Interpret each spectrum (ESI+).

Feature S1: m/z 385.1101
69.033 | 5% [C4H5O+]; 85.027 | 10% [C4H5O2+]; 87.006 | 4% [C3H3O3+]; 97.027 | 4% [C5H5O2+]; 99.044 | 4%; 109.031 | 5%; 127.040 | 13% [C6H7O3+]; 137.060 | 100% [C8H9O2+]; 138.062 | 13%; 145.050 | 4% [C6H9O4+]; 159.028 | 6% [C6H7O5+]
ID: C17H21O10+; most likely C17H20O10 as [M+H]+. No structure assigned. Likely class: Organooxygen compounds. (p = 0.74). Retention 207 s.

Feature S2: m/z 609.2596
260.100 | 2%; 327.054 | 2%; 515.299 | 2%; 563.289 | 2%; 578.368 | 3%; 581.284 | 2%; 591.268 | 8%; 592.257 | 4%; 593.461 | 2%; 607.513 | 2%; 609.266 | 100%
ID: Best ion formula, uncertain: C32H42NaO10+. This scan alone may not settle the call. Retention 1207 s.

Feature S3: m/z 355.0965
95.084 | 6% [C7H11+]; 121.066 | 7% [C8H9O+]; 137.130 | 6%; 145.027 | 6% [C9H5O2+]; 149.059 | 12% [C9H9O2+]; 149.087 | 5%; 155.150 | 5%; 163.039 | 100% [C9H7O3+]; 164.044 | 9%; 177.053 | 12% [C10H9O3+]; 195.067 | 12% [C10H11O4+]
ID: Tentatively Chlorogenic Acid, O=C(C=Cc1ccc(O)c(O)c1)OC1CC(O)(C(=O)O)CC(O)C1O (C16H18O9, [M+H]+). Likely class: Cinnamic acids and derivatives. (p = 0.68). Retention 60 s.
Ranked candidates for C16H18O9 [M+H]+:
  Chlorogenic Acid, O=C(C=Cc1ccc(O)c(O)c1)OC1CC(O)(C(=O)O)CC(O)C1O 68%
  Cryptochlorogenic acid, O=C(C=Cc1ccc(O)c(O)c1)OC1C(O)CC(O)(C(=O)O)CC1O 4%
  something else 28%

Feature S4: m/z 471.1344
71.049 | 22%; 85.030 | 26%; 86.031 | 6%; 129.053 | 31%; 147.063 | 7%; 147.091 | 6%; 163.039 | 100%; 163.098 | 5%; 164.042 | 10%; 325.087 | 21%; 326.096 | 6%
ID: Likely metal adduct ion. (p = 0.58). Retention 292 s.

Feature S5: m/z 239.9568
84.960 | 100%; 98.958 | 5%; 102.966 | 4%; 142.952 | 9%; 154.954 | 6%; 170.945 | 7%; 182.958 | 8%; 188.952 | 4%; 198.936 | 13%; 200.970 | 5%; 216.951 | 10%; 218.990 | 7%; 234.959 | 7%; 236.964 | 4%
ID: Likely inorganic or metal-containing ion. (p = 0.80). Retention 42 s.

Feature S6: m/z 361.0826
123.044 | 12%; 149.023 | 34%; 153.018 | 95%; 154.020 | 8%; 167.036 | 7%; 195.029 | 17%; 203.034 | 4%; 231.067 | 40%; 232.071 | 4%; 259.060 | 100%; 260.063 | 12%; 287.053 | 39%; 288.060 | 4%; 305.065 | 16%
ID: Likely metal adduct ion. (p = 0.50). Retention 589 s.

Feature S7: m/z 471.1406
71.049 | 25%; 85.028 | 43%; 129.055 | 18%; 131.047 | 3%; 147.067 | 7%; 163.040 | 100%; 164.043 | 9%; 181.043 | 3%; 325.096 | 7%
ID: Likely metal adduct ion. (p = 0.58). Retention 492 s.

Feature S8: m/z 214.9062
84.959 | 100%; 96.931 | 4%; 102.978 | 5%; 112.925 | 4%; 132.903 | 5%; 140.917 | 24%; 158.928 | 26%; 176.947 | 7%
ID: Likely inorganic or metal-containing ion. (p = 0.80). Retention 40 s.

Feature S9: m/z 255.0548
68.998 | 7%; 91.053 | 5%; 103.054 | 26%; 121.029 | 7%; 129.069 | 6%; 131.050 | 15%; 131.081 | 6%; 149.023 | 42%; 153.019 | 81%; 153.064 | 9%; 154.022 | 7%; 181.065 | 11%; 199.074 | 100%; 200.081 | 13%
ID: Reads as calcium adduct ion (CaC10H15O5+). (p = 0.51). Retention 727 s.

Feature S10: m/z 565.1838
71.048 | 19% [C4H7O+]; 85.029 | 37% [C4H5O2+]; 111.045 | 6% [C6H7O2+]; 129.055 | 40% [C6H9O3+]; 147.064 | 16% [C6H11O4+]; 177.051 | 18%; 178.057 | 6%; 257.081 | 100% [C15H13O4+]; 258.086 | 13%; 299.097 | 6% [C10H19O10+]; 317.091 | 9%; 339.098 | 8%; 349.119 | 6%; 385.121 | 7%
ID: Best ion formula, uncertain: C27H33O13+. This scan alone may not settle the call. (p = 0.67). Retention 478 s.

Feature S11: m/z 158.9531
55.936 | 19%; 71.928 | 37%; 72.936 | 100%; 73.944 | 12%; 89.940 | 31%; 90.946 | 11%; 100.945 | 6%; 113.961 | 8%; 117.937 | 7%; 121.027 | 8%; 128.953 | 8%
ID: Likely inorganic or metal-containing ion. (p = 0.80). Retention 1680 s.

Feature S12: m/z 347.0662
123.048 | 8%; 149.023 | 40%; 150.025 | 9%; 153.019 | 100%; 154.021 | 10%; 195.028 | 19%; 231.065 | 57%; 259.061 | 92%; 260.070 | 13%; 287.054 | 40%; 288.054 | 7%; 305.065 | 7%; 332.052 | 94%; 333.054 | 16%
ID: Likely metal adduct ion. This scan alone may not settle the call. (p = 0.66). Retention 525 s.

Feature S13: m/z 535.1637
151.076 | 4%; 177.054 | 100% [C10H9O3+]; 178.057 | 10%; 179.071 | 7% [C10H11O3+]; 289.071 | 6% [C15H13O6+]; 321.101 | 10% [C9H21O12+]; 339.109 | 10% [C16H19O8+]; 339.171 | 5%; 340.100 | 4%
ID: C22H31O15+; most likely C22H30O15 as [M+H]+. No structure assigned. (p = 0.83). Retention 399 s.
Ranked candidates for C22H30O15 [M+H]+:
  COc1ccc(C=CC(=O)OCC2OC(OCC(O)C(O)C(O)C(O)C(=O)O)C(O)C(O)C2O)cc1O (in silico) 13%
  something else 87%

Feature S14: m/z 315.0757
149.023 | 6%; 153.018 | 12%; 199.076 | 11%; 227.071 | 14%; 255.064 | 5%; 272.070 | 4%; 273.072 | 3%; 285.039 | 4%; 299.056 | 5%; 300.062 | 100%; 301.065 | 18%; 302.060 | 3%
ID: Likely metal adduct ion. (p = 0.58). Retention 750 s.

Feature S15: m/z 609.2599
265.171 | 1%; 531.249 | 2%; 532.226 | 1%; 550.258 | 1%; 559.227 | 2%; 560.240 | 1%; 591.255 | 10% [C32H40NaO9+ loss of H2O]; 592.266 | 4%; 593.277 | 1%; 609.269 | 100% [precursor]
ID: Best ion formula, uncertain: C32H42NaO10+. This scan alone may not settle the call. (p = 0.61). Retention 1241 s.

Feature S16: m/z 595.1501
85.028 | 7% [C4H5O2+]; 129.055 | 5% [C6H9O3+]; 147.065 | 4%; 287.054 | 100% [C15H11O6+]; 287.154 | 3%; 288.056 | 20%; 288.156 | 3%; 289.075 | 9%; 415.095 | 3%; 449.105 | 53%; 450.115 | 12%; 451.108 | 4%
ID: C30H27O13+; most likely C30H26O13 as [M+H]+. No structure assigned. (p = 0.72). Retention 323 s.
Ranked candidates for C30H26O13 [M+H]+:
  Tiliroside, O=C(C=Cc1ccc(O)cc1)OCC1OC(Oc2c(-c3ccc(O)cc3)oc3cc(O)cc(O)c3c2=O)C(O)C(O)C1O 10%
  buddlenoid A, O=C(C=Cc1ccc(O)cc1)OCC1OC(Oc2cc(O)c3c(=O)c(O)c(-c4ccc(O)cc4)oc3c2)C(O)C(O)C1O 5%
  O=C(C=Cc1ccc(O)cc1)OCC1OC(Oc2cc3c(O)cc(=O)cc-3oc2-c2ccc(O)c(O)c2)C(O)C(O)C1O 4%
  7-O-(4-Hydroxycinnamoyl) astragalin, O=C(C=Cc1ccc(O)cc1)Oc1cc(O)c2c(=O)c(OC3OC(CO)C(O)C(O)C3O)c(-c3ccc(O)cc3)oc2c1 3%
  something else 78%

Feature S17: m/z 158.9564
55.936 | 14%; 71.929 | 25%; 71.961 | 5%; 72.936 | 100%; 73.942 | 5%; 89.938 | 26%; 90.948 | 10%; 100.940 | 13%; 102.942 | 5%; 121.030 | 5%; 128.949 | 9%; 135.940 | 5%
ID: Likely inorganic or metal-containing ion. (p = 0.80). Retention 1670 s.

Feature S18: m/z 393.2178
95.049 | 36% [C6H7O+]; 119.083 | 20%; 133.101 | 25% [C10H13+]; 175.146 | 33% [C13H19+]; 191.145 | 73% [C13H19O+]; 201.127 | 46% [C14H17O+]; 219.139 | 50% [C14H19O2+]; 220.146 | 18%; 251.163 | 19% [C15H23O3+]; 255.158 | 16%; 297.174 | 41%; 315.192 | 18% [C20H27O3+ loss of C4H2N2]; 376.257 | 100%; 377.262 | 20%
ID: Best ion formula, uncertain: C24H29N2O3+. This spectrum alone may not be enough to confirm it. (p = 0.69). Retention 794 s.
Ranked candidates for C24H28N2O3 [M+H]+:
  Alternarizine A, CC(C)=CCOc1ccc(CC2NC(=O)C(Cc3ccccc3)N(C)C2=O)cc1 44%
  something else 56%

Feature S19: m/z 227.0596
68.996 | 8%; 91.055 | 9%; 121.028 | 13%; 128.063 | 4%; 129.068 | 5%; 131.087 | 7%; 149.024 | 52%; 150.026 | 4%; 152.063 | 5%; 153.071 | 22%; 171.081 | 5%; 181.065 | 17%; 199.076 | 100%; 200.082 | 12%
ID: Reads as calcium adduct ion (CaC9H15O4+). (p = 0.57). Retention 727 s.

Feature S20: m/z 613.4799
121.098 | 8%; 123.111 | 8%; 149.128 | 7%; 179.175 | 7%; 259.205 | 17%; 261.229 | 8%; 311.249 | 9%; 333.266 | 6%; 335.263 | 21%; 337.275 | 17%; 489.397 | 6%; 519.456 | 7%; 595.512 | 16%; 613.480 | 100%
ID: Best ion formula, uncertain: C39H65O5+. Retention 1412 s.

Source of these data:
Organism: Glycocystis beckeri
Acquired on: micrOTOF-Q II
This injection: setting: southwestern temperate; phylogenetic clade: ag; material: leaf extract
Study: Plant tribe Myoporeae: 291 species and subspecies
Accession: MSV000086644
